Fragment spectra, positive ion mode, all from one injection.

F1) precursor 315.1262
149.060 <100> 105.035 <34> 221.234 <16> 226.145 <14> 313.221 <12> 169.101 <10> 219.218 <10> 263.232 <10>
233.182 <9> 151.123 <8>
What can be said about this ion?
Formula candidates: C18H20ClN2O+ (61% of fragment height); C16H19N4OS+ (61% of fragment height). Small ions: 169.101 C13H13+. Retention 62 s.

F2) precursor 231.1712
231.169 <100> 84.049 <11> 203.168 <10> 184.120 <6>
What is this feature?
Best ion formula, uncertain: C11H23N2O3+. A better scan would help confirm this. Retention 63 s.

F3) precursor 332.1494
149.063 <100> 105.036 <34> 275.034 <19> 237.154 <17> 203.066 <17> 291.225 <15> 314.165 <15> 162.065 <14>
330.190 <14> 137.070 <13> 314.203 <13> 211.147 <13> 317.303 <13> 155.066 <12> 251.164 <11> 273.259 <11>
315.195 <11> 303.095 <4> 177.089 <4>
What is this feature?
Best ion formula, uncertain: C18H22NO5+. Some main peaks are unassigned, so the spectrum may be mixed. Retention 67 s.

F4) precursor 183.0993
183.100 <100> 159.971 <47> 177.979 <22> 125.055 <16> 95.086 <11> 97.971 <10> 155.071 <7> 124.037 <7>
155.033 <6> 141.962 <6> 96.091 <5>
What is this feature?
Likely inorganic or metal-containing ion. A better scan would help confirm this. (p = 0.78). Retention 69 s.

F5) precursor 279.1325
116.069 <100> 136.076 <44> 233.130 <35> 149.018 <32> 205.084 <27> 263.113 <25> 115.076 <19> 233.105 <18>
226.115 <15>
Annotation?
Best ion formula, uncertain: C14H19N2O4+. Retention 69 s.

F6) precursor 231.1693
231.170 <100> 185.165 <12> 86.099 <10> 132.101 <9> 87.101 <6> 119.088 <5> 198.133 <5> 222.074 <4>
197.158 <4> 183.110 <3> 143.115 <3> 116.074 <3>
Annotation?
Ion C11H23N2O3+, likely [M+H]+ of C11H22N2O3; structure open. Retention 72 s.

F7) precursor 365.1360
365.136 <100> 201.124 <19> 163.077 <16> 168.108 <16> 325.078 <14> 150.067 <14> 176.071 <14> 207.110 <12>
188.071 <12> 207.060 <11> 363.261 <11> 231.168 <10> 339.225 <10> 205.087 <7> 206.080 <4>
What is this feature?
Best ion formula, uncertain: C20H22NaO5+. Another ion of the same compound would help confirm this. Retention 72 s.

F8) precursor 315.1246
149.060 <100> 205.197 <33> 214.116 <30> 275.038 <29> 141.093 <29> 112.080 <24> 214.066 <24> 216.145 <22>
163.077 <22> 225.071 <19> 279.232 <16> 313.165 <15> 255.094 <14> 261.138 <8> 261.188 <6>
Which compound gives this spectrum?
Best ion formula, uncertain: C18H19O5+. A better scan would help confirm this. Some main peaks are unassigned, so the spectrum may be mixed. Retention 72 s.

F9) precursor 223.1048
223.107 <100> [C9H16N2NaO3+ precursor] 166.085 <59> [C7H13NNaO2+ (C2H3NO lost)] 198.122 <22> 177.101 <21> [C8H14N2NaO+ (CH2O2 lost)] 120.083 <21> 177.055 <18> 165.089 <16> [C8H14NaO2+ (CH2N2O lost)] 207.216 <9>
220.757 <4>
What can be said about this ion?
Best ion formula, uncertain: C9H16N2NaO3+. (p = 0.73). Retention 73 s.

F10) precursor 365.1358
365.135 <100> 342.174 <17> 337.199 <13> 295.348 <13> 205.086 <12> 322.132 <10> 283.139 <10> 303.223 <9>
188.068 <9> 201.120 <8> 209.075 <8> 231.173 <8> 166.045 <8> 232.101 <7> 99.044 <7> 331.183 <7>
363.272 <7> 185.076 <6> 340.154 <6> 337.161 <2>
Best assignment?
Best ion formula, uncertain: C20H22NaO5+. Another ion of the same compound would help confirm this. Retention 73 s.

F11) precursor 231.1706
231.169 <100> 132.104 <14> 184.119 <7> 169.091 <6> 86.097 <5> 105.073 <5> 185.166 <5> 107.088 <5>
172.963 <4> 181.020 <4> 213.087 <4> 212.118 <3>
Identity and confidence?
Composition C11H23N2O3+; not identified further. A better scan would help confirm this. Retention 74 s.

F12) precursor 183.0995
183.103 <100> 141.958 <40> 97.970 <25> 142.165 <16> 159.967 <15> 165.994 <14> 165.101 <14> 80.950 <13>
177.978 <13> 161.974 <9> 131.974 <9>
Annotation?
Likely inorganic or metal-containing ion. A better scan would help confirm this. (p = 0.69). Retention 75 s.

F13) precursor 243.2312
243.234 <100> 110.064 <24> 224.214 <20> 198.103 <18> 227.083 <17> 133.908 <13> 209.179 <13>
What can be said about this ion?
Best ion formula, uncertain: C15H31O2+. Retention 75 s.

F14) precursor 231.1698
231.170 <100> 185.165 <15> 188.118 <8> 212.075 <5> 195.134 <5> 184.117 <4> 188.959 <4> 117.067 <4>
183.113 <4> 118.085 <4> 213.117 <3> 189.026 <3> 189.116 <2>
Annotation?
Ion C11H23N2O3+, likely [M+H]+ of C11H22N2O3; structure open. Retention 77 s.

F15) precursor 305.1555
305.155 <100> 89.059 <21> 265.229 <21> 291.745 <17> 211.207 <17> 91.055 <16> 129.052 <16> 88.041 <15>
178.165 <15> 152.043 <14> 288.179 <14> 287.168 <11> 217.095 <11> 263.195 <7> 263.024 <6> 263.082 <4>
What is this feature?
Small ions: 91.055 C7H7+, 89.059 C4H9O2+, 88.041 C3H6NO2+. Possible markers: 91.055 (benzyl or tropylium), 89.059 (polyethylene glycol unit). Retention 78 s.

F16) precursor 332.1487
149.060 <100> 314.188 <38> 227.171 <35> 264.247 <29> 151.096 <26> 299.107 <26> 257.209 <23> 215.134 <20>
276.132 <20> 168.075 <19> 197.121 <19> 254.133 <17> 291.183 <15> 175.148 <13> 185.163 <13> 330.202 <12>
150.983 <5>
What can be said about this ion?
Best ion formula, uncertain: C18H22NO5+. Some main peaks are unassigned, so the spectrum may be mixed. Retention 81 s.

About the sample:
Sample origin: Homo sapiens
Instrument: maXis
Preparation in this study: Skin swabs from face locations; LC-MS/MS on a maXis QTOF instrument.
Time: day 1, 24 hours after first use
Treatment: Colgate facial cleanser
Material: facial skin swab
Data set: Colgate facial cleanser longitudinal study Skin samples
